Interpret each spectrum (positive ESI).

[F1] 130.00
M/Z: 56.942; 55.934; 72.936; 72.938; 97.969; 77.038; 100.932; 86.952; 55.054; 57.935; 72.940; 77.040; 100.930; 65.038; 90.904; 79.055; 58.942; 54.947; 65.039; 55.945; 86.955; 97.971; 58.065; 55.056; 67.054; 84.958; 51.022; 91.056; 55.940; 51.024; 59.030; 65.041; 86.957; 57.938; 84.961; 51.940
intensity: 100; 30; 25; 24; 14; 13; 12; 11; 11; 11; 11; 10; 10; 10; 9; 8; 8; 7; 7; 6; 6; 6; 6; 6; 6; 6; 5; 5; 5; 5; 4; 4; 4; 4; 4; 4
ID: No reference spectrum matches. Formula: undetermined. RT = 15.5 min

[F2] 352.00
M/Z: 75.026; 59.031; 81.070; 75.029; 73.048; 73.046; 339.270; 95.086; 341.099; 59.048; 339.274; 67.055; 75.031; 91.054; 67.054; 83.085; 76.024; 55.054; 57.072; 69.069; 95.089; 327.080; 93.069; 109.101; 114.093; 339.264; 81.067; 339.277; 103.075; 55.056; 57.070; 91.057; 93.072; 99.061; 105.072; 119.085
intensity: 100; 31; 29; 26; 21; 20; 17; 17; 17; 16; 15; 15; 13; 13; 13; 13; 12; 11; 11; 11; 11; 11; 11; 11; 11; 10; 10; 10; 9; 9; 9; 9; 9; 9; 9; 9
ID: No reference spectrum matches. Formula: undetermined. Low-mass fragments fit 109.101 C8H13+, 103.075 C5H11O2+, 95.086 C7H11+, 91.054 C7H7+, 81.070 C6H9+, 57.070 C4H9+, 55.054 C4H7+. RT = 15.5 min

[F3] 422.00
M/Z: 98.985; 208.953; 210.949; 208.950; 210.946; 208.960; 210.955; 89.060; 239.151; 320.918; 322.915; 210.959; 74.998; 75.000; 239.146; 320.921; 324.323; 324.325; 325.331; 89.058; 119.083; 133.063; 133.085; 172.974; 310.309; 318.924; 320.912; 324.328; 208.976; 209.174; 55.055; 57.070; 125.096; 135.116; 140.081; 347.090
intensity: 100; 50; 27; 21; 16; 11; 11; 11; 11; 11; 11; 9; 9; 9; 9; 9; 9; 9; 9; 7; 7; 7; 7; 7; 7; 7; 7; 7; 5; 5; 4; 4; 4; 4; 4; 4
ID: Likely inorganic or metal-containing ion. This scan alone may not settle the call. RT = 15.5 min

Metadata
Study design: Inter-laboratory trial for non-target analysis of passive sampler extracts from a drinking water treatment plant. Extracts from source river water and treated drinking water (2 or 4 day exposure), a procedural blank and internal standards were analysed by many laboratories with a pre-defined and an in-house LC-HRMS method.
Run type: blank
Method: in-house method, reversed-phase LC-HRMS
MassIVE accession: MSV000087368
